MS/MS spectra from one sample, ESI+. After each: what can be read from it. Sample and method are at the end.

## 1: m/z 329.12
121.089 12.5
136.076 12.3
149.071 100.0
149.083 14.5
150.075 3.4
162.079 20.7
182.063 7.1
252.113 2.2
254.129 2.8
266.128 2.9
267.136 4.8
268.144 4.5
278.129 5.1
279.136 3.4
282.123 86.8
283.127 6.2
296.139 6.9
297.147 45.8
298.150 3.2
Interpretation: No formula scored well. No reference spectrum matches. It comes off at 231 s.

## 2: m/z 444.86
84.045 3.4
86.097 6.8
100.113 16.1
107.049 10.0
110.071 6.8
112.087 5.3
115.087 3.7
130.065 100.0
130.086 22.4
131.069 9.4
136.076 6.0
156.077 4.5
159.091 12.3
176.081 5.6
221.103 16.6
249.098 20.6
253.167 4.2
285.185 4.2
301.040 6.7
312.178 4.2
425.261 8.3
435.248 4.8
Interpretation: Low-mass fragments fit 159.091 C10H11N2+, 130.065 C9H8N+, 107.049 C7H7O+, 100.113 C6H14N+, 86.097 C5H12N+. Possible markers: 130.065 (indole methylene). No formula scored well. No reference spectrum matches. It comes off at 224 s.

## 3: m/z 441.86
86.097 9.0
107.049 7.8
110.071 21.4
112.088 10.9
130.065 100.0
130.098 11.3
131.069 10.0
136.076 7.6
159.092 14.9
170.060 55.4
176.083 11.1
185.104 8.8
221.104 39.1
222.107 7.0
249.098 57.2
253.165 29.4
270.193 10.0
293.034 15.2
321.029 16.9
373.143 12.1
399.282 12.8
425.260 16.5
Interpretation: Low-mass fragments fit 159.092 C10H11N2+, 130.065 C9H8N+, 107.049 C7H7O+, 86.097 C5H12N+. Possible markers: 130.065 (indole methylene). No formula scored well. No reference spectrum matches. It comes off at 224 s.

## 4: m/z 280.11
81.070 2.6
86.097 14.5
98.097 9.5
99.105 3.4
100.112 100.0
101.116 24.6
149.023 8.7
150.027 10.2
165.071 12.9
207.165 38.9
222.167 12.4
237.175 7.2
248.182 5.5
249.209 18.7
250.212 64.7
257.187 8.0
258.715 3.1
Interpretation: Low-mass fragments fit 100.112 C6H14N+, 98.097 C6H12N+, 86.097 C5H12N+. No formula scored well. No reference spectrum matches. It comes off at 233 s.

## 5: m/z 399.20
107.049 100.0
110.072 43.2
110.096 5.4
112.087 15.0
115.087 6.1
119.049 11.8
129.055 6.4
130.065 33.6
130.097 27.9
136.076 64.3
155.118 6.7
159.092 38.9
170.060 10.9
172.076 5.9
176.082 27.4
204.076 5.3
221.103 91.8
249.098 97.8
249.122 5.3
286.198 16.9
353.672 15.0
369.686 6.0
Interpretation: Low-mass fragments fit 159.092 C10H11N2+, 130.097 C5H12N3O+, 130.065 C9H8N+, 115.087 C5H11N2O+, 110.096 C7H12N+, 107.049 C7H7O+. Possible markers: 159.092 (tryptophan immonium), 130.065 (indole methylene). No formula scored well. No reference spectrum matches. It comes off at 227 s.

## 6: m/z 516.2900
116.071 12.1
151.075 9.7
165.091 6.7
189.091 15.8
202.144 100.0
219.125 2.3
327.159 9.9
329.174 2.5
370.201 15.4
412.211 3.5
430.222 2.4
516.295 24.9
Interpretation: Low-mass fragments fit 116.071 C5H10NO2+. No formula scored well. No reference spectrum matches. It comes off at 235 s.

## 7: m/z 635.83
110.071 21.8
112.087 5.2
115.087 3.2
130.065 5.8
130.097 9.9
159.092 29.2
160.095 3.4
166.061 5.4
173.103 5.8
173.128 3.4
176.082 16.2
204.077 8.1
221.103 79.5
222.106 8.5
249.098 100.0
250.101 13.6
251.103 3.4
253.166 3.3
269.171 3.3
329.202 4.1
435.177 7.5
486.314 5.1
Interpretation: Low-mass fragments fit 159.092 C10H11N2+, 130.065 C9H8N+. Possible markers: 159.092 (tryptophan immonium). No formula scored well. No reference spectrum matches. It comes off at 234 s.

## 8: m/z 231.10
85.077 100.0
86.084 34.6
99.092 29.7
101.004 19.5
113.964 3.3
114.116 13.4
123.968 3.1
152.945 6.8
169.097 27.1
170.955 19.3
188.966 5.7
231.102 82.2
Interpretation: Low-mass fragments fit 99.092 C5H11N2+, 85.077 C4H9N2+. No formula scored well. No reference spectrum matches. It comes off at 231 s.

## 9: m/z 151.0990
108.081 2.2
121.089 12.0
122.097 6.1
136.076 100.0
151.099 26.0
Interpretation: Low-mass fragments fit 122.097 C8H12N+. No formula scored well. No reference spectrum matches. It comes off at 233 s.

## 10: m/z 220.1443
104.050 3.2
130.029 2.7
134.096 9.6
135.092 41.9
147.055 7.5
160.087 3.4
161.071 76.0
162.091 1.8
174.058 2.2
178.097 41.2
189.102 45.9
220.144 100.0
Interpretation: Low-mass fragments fit 135.092 C8H11N2+, 134.096 C9H12N+. No formula scored well. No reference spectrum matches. It comes off at 226 s.

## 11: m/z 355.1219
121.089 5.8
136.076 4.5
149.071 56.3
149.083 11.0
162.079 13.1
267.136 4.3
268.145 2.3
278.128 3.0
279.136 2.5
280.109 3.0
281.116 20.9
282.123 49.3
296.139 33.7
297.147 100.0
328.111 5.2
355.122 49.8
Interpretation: No formula scored well. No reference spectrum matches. It comes off at 231 s.

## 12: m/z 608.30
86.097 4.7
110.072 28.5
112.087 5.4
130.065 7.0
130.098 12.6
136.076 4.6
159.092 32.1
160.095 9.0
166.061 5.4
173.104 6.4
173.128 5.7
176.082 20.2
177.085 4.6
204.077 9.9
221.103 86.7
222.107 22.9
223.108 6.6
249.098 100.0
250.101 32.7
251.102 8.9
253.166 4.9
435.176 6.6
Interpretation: Low-mass fragments fit 159.092 C10H11N2+, 130.065 C9H8N+. Possible markers: 159.092 (tryptophan immonium). No formula scored well. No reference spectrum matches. It comes off at 225 s.

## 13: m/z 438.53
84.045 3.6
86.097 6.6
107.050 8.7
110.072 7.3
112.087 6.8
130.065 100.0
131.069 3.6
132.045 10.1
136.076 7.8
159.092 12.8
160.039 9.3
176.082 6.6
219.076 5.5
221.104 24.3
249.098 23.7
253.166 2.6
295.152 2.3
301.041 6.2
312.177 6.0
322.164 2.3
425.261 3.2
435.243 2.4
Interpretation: Low-mass fragments fit 159.092 C10H11N2+, 130.065 C9H8N+, 107.050 C7H7O+, 86.097 C5H12N+. Possible markers: 130.065 (indole methylene). No formula scored well. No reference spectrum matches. It comes off at 226 s.

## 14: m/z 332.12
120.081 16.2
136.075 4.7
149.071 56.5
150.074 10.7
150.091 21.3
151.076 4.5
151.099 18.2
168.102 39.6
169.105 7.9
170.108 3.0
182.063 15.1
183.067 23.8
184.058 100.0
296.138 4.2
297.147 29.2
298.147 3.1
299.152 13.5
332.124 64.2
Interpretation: Low-mass fragments fit 120.081 C8H10N+. Possible markers: 120.081 (phenylalanine immonium). No formula scored well. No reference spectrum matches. It comes off at 233 s.

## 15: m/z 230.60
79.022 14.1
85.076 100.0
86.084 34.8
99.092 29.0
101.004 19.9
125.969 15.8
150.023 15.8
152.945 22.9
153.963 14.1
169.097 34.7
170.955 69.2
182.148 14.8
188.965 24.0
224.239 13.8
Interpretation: No formula scored well. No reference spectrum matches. It comes off at 231 s.

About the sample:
Instrument: Q Exactive
Run details: dose: 10 uM; material: mixture of 137 standard compounds; run type: standard; method: Q Exactive
Title: 137 Standarts QE No Background
Keywords: Calibration Curve, 137 Standards
